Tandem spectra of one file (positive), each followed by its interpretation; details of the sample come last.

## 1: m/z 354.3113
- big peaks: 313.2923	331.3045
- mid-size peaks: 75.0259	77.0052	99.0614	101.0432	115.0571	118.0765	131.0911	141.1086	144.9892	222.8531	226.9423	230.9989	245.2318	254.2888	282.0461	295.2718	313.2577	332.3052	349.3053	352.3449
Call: Tentative composition C23H41NNa+. This ion alone may not settle the call. Some main peaks are unassigned, so the spectrum may be mixed. It comes off at 295 s.

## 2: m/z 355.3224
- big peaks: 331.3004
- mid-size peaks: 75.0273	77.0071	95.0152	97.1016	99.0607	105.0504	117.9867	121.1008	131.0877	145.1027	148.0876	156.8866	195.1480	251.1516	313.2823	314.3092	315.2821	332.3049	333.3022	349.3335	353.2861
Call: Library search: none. Formula: undetermined. Low-mass fragments fit 121.1008 C9H13+, 97.1016 C7H13+. It comes off at 297 s.

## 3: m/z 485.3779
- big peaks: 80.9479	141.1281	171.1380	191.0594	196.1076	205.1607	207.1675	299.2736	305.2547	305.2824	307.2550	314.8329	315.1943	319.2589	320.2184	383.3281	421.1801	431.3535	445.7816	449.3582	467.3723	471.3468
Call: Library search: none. Formula: undetermined. Losses from the precursor: 2 H2O to 449.3582. Low-mass fragments fit 141.1281 C9H17O+. It comes off at 301 s.

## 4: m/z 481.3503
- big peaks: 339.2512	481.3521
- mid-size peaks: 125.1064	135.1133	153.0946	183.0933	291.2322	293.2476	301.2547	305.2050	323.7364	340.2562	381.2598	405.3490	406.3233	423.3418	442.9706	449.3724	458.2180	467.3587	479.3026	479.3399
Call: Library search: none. Formula: undetermined. It comes off at 301 s.

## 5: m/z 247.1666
- big peaks: 124.0851 [C6H10N3+]
- mid-size peaks: 148.0883	157.9493	183.9806	188.0200	196.0771	212.1448	231.1730
Call: Tentative composition C12H19N6+. A better scan would help confirm this. Confidence 0.83. It comes off at 302 s.

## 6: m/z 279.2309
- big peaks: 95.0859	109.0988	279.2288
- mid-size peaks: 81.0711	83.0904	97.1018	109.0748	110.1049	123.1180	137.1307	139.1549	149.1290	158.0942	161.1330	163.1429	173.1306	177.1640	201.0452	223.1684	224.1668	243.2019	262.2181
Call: Composition C18H31O2+; not identified further. It comes off at 303 s.

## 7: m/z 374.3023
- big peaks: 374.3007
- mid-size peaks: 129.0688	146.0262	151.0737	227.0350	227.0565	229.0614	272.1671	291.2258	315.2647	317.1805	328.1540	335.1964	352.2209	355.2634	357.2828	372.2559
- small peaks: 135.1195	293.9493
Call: Composition C22H41NNaO2+; not identified further. This ion alone may not settle the call. It comes off at 304 s.

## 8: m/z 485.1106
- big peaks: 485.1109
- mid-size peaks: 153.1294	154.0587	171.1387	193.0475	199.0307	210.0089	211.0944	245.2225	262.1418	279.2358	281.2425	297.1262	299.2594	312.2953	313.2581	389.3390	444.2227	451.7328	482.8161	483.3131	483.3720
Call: Tentative composition C23H21F3N2NaO3S+. This ion alone may not settle the call. It comes off at 306 s.

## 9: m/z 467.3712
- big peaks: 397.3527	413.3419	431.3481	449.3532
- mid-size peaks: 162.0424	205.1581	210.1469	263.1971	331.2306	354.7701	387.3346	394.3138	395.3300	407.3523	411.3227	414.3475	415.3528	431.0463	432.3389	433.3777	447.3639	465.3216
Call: Tentative composition C28H51O5+. Some main peaks are unassigned, so the spectrum may be mixed. It comes off at 308 s.

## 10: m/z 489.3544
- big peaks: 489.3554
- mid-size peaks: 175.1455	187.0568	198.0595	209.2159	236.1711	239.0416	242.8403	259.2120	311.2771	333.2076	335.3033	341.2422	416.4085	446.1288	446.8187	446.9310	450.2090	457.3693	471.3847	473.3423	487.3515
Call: Tentative composition C30H49O5+. A better scan would help confirm this. It comes off at 308 s.

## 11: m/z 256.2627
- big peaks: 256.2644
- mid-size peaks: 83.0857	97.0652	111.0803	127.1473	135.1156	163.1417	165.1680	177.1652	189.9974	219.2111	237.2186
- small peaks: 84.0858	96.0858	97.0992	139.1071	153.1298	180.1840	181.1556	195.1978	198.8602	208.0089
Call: Tentative composition C16H34NO+. A better scan would help confirm this. It comes off at 309 s.

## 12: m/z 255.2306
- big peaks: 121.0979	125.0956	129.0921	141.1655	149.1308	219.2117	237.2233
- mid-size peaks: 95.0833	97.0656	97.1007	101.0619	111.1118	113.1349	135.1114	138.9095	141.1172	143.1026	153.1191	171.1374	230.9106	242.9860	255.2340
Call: Composition C16H31O2+; not identified further. Some main peaks are unassigned, so the spectrum may be mixed. It comes off at 310 s.

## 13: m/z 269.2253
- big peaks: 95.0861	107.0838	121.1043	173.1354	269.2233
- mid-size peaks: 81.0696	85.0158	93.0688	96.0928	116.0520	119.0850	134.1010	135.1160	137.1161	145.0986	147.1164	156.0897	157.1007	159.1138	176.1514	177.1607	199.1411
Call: Composition C20H29+; not identified further. It comes off at 313 s.

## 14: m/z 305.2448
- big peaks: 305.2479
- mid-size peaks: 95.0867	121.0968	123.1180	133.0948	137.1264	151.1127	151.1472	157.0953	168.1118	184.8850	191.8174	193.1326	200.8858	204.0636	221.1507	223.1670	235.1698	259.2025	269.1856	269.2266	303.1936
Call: Composition C20H33O2+; not identified further. A better scan would help confirm this. It comes off at 314 s.

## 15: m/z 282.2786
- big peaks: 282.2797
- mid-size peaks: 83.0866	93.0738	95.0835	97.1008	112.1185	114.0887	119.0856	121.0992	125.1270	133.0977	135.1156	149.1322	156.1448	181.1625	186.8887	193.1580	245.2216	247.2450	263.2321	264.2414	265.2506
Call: Tentative composition C18H36NO+. It comes off at 315 s.

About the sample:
Species: Homo sapiens
Instrument: maXis
Study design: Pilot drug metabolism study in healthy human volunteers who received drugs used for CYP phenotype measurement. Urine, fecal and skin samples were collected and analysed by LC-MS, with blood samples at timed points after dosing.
Title: DrugMetabolism
